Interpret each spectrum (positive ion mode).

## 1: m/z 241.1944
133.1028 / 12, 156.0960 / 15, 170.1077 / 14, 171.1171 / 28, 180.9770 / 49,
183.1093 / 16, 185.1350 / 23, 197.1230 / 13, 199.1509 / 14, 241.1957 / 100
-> By mass alone: 171.1171 C13H15+. Observed at 544 s.

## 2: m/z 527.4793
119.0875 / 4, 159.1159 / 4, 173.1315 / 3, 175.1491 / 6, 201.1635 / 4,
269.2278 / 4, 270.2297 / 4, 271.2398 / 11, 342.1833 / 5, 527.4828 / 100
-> No annotation. Observed at 547 s.

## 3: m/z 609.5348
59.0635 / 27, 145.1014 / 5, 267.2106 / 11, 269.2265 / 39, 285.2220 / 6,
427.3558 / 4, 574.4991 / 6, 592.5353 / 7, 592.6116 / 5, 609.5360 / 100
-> Losses from the precursor: H2O + NH3 to 574.4991. By mass alone: 145.1014 C11H13+. Observed at 548 s.

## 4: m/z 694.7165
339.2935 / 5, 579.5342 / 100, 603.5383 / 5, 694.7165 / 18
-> Likely inorganic or metal-containing ion. Confidence 0.80. Observed at 557 s.

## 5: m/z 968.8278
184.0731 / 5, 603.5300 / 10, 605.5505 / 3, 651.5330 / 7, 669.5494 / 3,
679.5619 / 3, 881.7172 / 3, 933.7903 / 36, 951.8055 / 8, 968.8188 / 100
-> Losses from the precursor: NH3 to 951.8055, H2O + NH3 to 933.7903. Observed at 564 s.

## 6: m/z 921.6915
601.5168 / 2, 602.5239 / 3, 603.5348 / 8, 604.5375 / 19, 605.5460 / 2 <C37H74NaO4+>,
606.5507 / 2, 632.5713 / 1, 886.7940 / 10, 904.8063 / 4, 921.7020 / 100 <precursor>
-> Best ion formula, uncertain: C59H94NaO6+. Observed at 579 s.

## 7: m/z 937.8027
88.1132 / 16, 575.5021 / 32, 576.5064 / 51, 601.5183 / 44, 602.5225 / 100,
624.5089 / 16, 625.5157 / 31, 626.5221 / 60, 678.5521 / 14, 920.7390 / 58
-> Best ion formula, uncertain: C60H106NO6+. What was isolated is the M+1 isotope of that ion. Observed at 579 s.

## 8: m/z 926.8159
102.1287 / 100, 573.4913 / 13 <C37H65O4+>, 575.5000 / 9, 589.5223 / 36 <C38H69O4+>, 599.5037 / 11 <C39H67O4+>,
601.5198 / 15 <C39H69O4+>, 603.5292 / 14, 811.6141 / 13, 909.7047 / 23, 909.7443 / 10
-> Best ion formula, uncertain: C59H108NO6+. Confidence 0.84. Observed at 586 s.

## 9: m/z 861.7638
59.0637 / 6, 547.4694 / 8, 549.4852 / 9, 573.4863 / 7, 575.5016 / 12,
601.5175 / 10, 760.5810 / 18, 843.8217 / 7, 844.7420 / 4 <C53H98NO6+ loss of NH3>, 861.7617 / 100 <precursor>
-> Best ion formula, uncertain: C53H101N2O6+. This ion alone may not settle the call. Confidence 0.51. Observed at 605 s.

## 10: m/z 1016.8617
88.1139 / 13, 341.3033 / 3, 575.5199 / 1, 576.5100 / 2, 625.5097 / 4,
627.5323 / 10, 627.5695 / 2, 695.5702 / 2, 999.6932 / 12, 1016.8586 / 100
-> Best ion formula, uncertain: C66H114NO6+. Observed at 607 s.

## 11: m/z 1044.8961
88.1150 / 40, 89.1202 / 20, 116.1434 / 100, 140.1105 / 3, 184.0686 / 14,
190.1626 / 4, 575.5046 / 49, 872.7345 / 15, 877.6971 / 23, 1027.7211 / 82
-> Best ion formula, uncertain: C68H118NO6+. Observed at 607 s.

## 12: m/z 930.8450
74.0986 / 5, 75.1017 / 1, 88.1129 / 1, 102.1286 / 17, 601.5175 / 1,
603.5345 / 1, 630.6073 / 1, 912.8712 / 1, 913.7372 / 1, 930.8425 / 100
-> Best ion formula, uncertain: C59H110NO6+. What was isolated is the M+2 isotope of that ion. Confidence 0.63. Observed at 609 s.

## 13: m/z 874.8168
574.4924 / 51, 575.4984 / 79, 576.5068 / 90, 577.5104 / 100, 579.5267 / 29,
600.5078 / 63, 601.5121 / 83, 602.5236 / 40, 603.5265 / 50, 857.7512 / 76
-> Best ion formula, uncertain: C56H108NO5+. Observed at 611 s.

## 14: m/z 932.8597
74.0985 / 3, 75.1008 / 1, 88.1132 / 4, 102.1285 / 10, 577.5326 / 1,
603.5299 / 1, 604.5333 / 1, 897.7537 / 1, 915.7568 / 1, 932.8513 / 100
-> By mass alone: 102.1285 C6H16N+, 88.1132 C5H14N+. Observed at 622 s.

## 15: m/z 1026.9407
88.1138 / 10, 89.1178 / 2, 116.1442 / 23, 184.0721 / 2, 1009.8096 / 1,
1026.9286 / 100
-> Best ion formula, uncertain: C66H124NO6+. Confidence 0.56. Observed at 640 s.

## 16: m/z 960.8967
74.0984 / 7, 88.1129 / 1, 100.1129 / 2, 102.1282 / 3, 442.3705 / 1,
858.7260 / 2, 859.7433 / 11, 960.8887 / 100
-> By mass alone: 102.1282 C6H16N+, 100.1129 C6H14N+, 88.1129 C5H14N+. Observed at 644 s.

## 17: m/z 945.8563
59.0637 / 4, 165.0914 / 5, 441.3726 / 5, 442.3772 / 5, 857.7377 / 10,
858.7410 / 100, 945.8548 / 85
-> Ion formula C59H113N2O6+; adduct and structure open. This ion alone may not settle the call. Observed at 649 s.

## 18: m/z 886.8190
565.5542 / 97 <C37H73O3+>, 577.5191 / 17 <C37H69O4+>, 587.5029 / 43 <C38H67O4+>, 589.5178 / 44 <C38H69O4+>, 599.4976 / 25,
601.5181 / 100 <C39H69O4+>, 603.5324 / 60 <C39H71O4+>, 613.5531 / 34 <C41H73O3+>, 629.5541 / 41 <C41H73O4+>, 869.7772 / 40
-> Likely formula C57H104O5 ([M+NH4]+, ion C57H108NO5+). Confidence 0.76. Observed at 654 s.

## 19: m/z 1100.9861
549.4839 / 4, 575.5005 / 17, 577.5173 / 17, 603.5329 / 7, 801.6965 / 18 <C51H93O6+>,
803.7156 / 7 <C51H95O6+>, 827.7082 / 31 <C53H95O6+>, 829.7336 / 7 <C53H97O6+>, 1083.9551 / 6 <C69H127O8+ loss of NH3>, 1100.9764 / 100 <precursor>
-> Best ion formula, uncertain: C69H130NO8+. Confidence 0.59. Observed at 655 s.
Chance of each structure for C69H126O8 [M+NH4]+: CCCC=CCC=CCCCCCCCC(=O)OC(COC(=O)CCCCCCCC=CCCCCCC)COC(=O)CCCCCC(CCCCCCCCCCC)OC(=O)CCCCCCCCCCCCCCC (in silico) (0.07); CCCC=CCC=CCCCCCCCC(=O)OC(COC(=O)CCCCCCCC=CCCCCCC)COC(=O)CCCCCCCC(CCCCCCCCC)OC(=O)CCCCCCCCCCCCCCC (in silico) (0.03); not listed (0.90)

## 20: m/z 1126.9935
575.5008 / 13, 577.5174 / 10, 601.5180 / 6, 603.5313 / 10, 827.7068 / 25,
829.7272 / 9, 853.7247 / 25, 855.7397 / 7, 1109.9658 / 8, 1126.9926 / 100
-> Best ion formula, uncertain: C71H132NO8+. Observed at 657 s.

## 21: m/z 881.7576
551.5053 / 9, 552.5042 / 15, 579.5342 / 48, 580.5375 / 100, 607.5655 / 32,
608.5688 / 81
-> Ion formula C55H102NaO6+; adduct and structure open. This ion alone may not settle the call. Observed at 658 s.

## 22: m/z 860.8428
559.5465 / 5 <C38H71O2+>, 561.5605 / 72 <C38H73O2+>, 563.5773 / 18 <C38H75O2+>, 578.5256 / 3, 587.5782 / 10 <C40H75O2+>,
589.5966 / 5, 601.5258 / 3, 759.5686 / 4, 843.8202 / 3 <C56H107O4+ loss of NH3>, 860.8380 / 100 <precursor>
-> Best ion formula, uncertain: C56H110NO4+. Confidence 0.52. Observed at 682 s.

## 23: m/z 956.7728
601.5187 / 31 <C39H69O4+>, 603.5326 / 18 <C39H71O4+>, 605.5446 / 15, 629.5501 / 48 <C41H73O4+>, 631.5666 / 30 <C41H75O4+>,
655.5621 / 19, 657.5813 / 100 <C43H77O4+>, 659.5980 / 37 <C43H79O4+>, 939.8353 / 44, 956.7647 / 80 <precursor>
-> Best ion formula, uncertain: C62H102NO6+. Confidence 0.76. Observed at 683 s.

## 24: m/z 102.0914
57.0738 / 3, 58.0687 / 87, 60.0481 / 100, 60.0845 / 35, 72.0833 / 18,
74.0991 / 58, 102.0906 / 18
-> Best ion formula, uncertain: C5H12NO+. Observed at 683 s.

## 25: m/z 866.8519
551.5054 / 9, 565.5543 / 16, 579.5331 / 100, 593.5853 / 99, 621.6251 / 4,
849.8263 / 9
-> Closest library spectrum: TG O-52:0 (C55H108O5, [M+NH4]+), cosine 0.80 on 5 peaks; too weak to name it. Observed at 684 s.

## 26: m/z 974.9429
88.1134 / 4, 603.5334 / 17, 673.6467 / 9 <C45H85O3+>, 675.6636 / 100 <C45H87O3+>, 677.6783 / 18 <C45H89O3+>,
957.9191 / 8 <C63H121O5+ loss of NH3>
-> Best ion formula, uncertain: C63H124NO5+. Observed at 723 s.

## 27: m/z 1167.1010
601.5176 / 13, 629.5491 / 1, 839.7814 / 1, 841.7993 / 1 <C56H105O4+>, 867.8165 / 17 <C58H107O4+>,
869.8290 / 15 <C58H109O4+>, 1150.0714 / 4 <C76H141O6+ loss of NH3>, 1167.0984 / 100 <precursor>
-> Best ion formula, uncertain: C76H144NO6+. Observed at 797 s.

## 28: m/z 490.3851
83.0879 / 6, 88.1136 / 17, 99.0899 / 6, 100.1124 / 80 <C6H14N+>, 102.1291 / 6,
391.2877 / 8, 430.0812 / 4, 455.3353 / 15, 473.2764 / 6, 490.3866 / 100 <precursor>
-> Best ion formula, uncertain: C30H52NO4+. A better scan would help confirm this. Confidence 0.68. Observed at 976 s.

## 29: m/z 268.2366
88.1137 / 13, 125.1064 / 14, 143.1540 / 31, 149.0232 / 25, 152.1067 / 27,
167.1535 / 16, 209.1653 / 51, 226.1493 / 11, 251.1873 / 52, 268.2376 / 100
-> By mass alone: 143.1540 C8H19N2+. Observed at 1017 s.

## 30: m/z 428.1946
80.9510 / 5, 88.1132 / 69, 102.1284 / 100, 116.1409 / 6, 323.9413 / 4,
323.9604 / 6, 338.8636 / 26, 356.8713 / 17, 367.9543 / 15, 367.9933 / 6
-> By mass alone: 102.1284 C6H16N+, 88.1132 C5H14N+. Observed at 1034 s.

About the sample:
Method: positive mode
Run type: pooled QC
Dataset: Metabolomics Workbench ST000674 - GNPS - Bmal1-ethanol based diet and liver injury
Tags: Metabolomics Workbench, ST000674, MS analysis
